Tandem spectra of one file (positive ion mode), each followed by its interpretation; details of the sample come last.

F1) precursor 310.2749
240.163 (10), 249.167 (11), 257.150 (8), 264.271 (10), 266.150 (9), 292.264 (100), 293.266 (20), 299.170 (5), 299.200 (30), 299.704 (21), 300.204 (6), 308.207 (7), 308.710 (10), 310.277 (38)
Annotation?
The ion is C19H36NO2+. Observed at 8.5 min.

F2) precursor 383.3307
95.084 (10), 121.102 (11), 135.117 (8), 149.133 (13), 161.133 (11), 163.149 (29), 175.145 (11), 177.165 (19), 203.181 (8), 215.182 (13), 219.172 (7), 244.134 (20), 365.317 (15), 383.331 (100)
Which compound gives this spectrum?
Best ion formula, uncertain: C27H43O+. A better scan would help confirm this. Observed at 8.5 min.

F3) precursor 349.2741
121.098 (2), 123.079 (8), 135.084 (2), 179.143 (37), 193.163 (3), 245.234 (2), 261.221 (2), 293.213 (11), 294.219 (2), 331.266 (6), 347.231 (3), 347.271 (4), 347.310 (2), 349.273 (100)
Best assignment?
C22H37O3+; most likely C22H36O3 as [M+H]+. No structure assigned. Estimated probability 0.74. Observed at 8.5 min.
Chance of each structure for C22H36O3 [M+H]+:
29% CCCC=Cc1oc(CCCCCCCCCCC(=O)O)c(C)c1C
9% 12,15-Epoxy-13,14-dimethyleicosa-10,12,14-trienoic acid, CCCCCc1oc(C=CCCCCCCCCC(=O)O)c(C)c1C
62% other
Peaks:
349.273: C22H37O3+ (precursor)
261.221: C18H29O+
179.143: C12H19O+

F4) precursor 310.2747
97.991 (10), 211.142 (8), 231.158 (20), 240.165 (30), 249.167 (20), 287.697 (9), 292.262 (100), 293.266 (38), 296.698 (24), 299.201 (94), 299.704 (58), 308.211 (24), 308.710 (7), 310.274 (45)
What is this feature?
The ion is C19H36NO2+. Much of the strong signal is not assigned to this ion. Observed at 8.5 min.

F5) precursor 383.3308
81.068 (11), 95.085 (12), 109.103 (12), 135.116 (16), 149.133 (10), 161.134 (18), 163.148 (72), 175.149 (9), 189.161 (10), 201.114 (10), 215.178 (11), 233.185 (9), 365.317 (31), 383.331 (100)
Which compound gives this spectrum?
Best ion formula, uncertain: C27H43O+. A better scan would help confirm this. Observed at 8.5 min.

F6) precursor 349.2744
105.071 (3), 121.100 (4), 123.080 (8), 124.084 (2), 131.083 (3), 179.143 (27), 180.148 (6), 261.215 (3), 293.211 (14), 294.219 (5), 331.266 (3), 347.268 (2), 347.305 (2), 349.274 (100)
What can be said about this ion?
Best ion formula, uncertain: C22H37O3+. Estimated probability 0.88. Observed at 8.5 min.
Chance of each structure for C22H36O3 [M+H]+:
14% 12,15-Epoxy-13,14-dimethyleicosa-10,12,14-trienoic acid, CCCCCc1oc(C=CCCCCCCCCC(=O)O)c(C)c1C
12% CCCC=Cc1oc(CCCCCCCCCCC(=O)O)c(C)c1C
74% other
Peaks:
349.274: C22H37O3+ (precursor)
294.219: C18H30O3+•
293.211: C18H29O3+
179.143: C12H19O+
123.080: C8H11O+
105.071: C8H9+

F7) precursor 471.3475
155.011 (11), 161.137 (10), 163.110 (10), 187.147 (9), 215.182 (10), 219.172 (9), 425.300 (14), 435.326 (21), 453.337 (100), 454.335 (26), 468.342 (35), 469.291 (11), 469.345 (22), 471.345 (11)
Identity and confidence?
The ion is C30H47O4+. Observed at 8.5 min.

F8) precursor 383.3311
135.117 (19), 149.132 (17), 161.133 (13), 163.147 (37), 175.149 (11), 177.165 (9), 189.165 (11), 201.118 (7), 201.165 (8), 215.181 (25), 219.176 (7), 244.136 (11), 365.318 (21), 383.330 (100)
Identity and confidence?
Best ion formula, uncertain: C27H43O+. A better scan would help confirm this. Observed at 8.5 min.

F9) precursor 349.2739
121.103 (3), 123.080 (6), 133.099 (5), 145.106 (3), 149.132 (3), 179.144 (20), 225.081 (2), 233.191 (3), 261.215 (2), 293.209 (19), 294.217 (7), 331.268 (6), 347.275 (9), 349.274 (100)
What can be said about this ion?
C22H37O3+; most likely C22H36O3 as [M+H]+. No structure assigned. Observed at 8.5 min.

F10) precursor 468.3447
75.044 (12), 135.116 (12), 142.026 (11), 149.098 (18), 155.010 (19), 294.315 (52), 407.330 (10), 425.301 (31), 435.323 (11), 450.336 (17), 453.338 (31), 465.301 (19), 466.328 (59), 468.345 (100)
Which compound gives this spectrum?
Best ion formula, uncertain: C23H51NO6P+. Observed at 8.5 min.

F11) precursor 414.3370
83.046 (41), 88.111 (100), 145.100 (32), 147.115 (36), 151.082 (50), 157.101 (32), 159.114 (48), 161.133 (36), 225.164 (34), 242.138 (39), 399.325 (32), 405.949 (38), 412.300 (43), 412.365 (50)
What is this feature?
Best ion formula, uncertain: C27H44NO2+. A better scan would help confirm this. Much of the strong signal is not assigned to this ion. Observed at 8.6 min.

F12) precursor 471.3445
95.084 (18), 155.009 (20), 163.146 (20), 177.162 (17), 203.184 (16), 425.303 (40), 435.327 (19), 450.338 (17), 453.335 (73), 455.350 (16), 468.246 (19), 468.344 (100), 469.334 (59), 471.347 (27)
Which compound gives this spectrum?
The ion is C30H47O4+. A better scan would help confirm this. Observed at 8.6 min.

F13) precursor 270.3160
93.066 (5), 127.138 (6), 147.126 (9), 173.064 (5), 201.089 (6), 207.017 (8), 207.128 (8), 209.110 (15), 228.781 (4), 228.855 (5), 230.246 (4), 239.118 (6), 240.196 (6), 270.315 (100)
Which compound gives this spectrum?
Best ion formula, uncertain: C18H40N+. A better scan would help confirm this. Observed at 8.6 min.

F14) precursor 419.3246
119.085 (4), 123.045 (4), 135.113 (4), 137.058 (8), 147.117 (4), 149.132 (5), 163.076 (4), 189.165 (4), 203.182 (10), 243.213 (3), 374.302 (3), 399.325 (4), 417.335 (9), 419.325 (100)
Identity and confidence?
Best ion formula, uncertain: C23H44N2NaO3+. This ion alone may not settle the call. Estimated probability 0.80. Observed at 8.6 min.
Peaks:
419.325: C23H44N2NaO3+ (precursor)
374.302: C22H41NNaO2+
189.165: C14H21+
163.076: C10H11O2+
149.132: C11H17+
147.117: C11H15+
137.058: C6H10NaO2+
135.113: C5H15N2O2+
123.045: C7H7O2+
119.085: C9H11+

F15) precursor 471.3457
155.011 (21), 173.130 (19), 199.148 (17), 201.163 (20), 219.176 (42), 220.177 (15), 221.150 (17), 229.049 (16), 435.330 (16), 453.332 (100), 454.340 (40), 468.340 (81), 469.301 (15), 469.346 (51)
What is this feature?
Best ion formula, uncertain: C30H47O4+. Observed at 8.6 min.

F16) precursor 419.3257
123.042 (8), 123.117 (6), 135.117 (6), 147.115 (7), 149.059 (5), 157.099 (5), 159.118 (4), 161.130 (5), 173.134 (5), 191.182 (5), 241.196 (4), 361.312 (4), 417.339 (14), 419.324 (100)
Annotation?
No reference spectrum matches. No formula scored well. Fragments with one fitting formula: 135.117 C10H15+, 123.117 C9H15+. Observed at 8.6 min.

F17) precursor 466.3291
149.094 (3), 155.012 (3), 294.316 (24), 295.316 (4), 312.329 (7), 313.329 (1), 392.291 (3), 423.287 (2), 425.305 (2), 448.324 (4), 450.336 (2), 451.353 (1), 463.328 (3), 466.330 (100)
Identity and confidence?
A weak lead: LPE O-18:1, C23H48NO6P, [M+H]+. A better scan would help confirm this. Estimated probability 0.54. Observed at 8.6 min.
Peaks:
466.330: C23H49NO6P+ (precursor)
423.287: C21H44O6P+
392.291: C20H43NO4P+
294.316: C20H40N+

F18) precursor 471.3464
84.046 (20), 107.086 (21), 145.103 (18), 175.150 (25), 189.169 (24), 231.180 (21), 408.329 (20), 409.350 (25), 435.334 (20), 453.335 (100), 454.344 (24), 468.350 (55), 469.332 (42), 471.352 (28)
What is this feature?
The ion is C30H47O4+. Much of the strong signal is not assigned to this ion. Observed at 8.6 min.

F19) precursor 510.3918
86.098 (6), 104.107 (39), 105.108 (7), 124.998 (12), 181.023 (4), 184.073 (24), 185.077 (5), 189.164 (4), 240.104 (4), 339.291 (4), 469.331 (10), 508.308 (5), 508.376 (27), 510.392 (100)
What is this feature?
The ion is C26H57NO6P+. A better scan would help confirm this. Observed at 8.6 min.

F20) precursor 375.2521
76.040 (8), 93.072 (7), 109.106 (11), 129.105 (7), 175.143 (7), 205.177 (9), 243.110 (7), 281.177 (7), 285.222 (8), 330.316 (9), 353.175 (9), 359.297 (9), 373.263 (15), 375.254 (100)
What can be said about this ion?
Best ion formula, uncertain: C23H35O4+. Observed at 8.7 min.

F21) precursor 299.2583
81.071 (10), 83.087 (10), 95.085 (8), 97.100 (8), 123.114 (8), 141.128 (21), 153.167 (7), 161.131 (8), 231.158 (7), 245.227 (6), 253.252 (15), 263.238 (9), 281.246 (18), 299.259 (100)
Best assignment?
The ion is C18H35O3+. Observed at 8.7 min.

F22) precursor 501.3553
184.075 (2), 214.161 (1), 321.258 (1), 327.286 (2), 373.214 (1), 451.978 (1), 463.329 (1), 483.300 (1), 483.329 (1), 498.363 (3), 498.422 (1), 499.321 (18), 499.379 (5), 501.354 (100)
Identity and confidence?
Best ion formula, uncertain: C29H50NaO5+. This ion alone may not settle the call. Observed at 8.7 min.

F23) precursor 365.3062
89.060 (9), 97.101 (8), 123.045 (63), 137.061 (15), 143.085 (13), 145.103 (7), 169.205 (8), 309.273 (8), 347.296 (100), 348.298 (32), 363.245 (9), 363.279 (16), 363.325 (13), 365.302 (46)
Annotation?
Best ion formula, uncertain: C23H41O3+. A better scan would help confirm this. Observed at 8.7 min.

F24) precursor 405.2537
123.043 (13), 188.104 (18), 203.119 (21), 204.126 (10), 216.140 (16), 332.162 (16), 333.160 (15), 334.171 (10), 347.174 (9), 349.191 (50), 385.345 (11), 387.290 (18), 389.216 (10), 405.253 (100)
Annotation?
Best ion formula, uncertain: C26H33N2O2+. Observed at 8.7 min.

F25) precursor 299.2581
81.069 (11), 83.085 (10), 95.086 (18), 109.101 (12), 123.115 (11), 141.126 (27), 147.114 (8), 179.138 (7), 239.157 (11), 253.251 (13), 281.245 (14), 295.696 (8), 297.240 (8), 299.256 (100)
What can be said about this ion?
The ion is C18H35O3+. Observed at 8.7 min.

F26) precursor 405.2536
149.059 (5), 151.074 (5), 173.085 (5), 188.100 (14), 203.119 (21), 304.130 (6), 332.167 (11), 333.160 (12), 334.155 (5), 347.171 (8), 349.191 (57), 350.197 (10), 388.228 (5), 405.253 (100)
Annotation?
Best ion formula, uncertain: C26H33N2O2+. A better scan would help confirm this. Estimated probability 0.80. Observed at 8.7 min.
Peaks:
405.253: C26H33N2O2+ (precursor)
388.228: C26H30NO2+
349.191: C22H25N2O2+
333.160: C21H21N2O2+
203.119: C12H15N2O+
149.059: C9H9O2+

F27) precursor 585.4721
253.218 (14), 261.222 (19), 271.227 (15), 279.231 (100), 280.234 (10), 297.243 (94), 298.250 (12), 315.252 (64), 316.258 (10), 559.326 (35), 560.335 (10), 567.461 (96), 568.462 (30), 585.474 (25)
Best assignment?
Best ion formula, uncertain: C34H65O7+. Observed at 8.7 min.
Peaks:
585.474: C34H65O7+ (precursor)
567.461: C34H63O6+
315.252: C18H35O4+
297.243: C18H33O3+
279.231: C18H31O2+
271.227: C16H31O3+
261.222: C18H29O+

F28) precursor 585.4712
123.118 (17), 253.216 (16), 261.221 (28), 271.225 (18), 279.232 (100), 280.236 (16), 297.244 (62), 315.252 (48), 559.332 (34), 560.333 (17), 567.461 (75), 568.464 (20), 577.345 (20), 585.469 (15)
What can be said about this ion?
Best ion formula, uncertain: C34H65O7+. A better scan would help confirm this. Estimated probability 0.76. Observed at 8.8 min.
Peaks:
585.469: C34H65O7+ (precursor)
567.461: C34H63O6+
315.252: C18H35O4+
279.232: C18H31O2+
261.221: C18H29O+
253.216: C16H29O2+
123.118: C9H15+

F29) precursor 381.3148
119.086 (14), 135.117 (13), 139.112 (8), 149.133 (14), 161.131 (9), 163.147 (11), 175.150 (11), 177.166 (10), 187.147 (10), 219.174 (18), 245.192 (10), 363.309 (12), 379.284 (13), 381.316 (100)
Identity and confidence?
Best ion formula, uncertain: C27H41O+. Observed at 8.8 min.

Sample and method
Source: Mus musculus
Mass spectrometer: maXis
Study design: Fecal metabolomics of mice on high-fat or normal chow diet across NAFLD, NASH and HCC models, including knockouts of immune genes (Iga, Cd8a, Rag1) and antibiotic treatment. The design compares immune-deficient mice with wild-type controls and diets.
Sample metadata: treatment: normal chow diet; material: feces; health: no IgA; extract: ethanol-water (9:1); strain: FVB; antibiotics: none; method: reverse phase C18, ESI positive, maXis Impact HD; time: 4 months
Study: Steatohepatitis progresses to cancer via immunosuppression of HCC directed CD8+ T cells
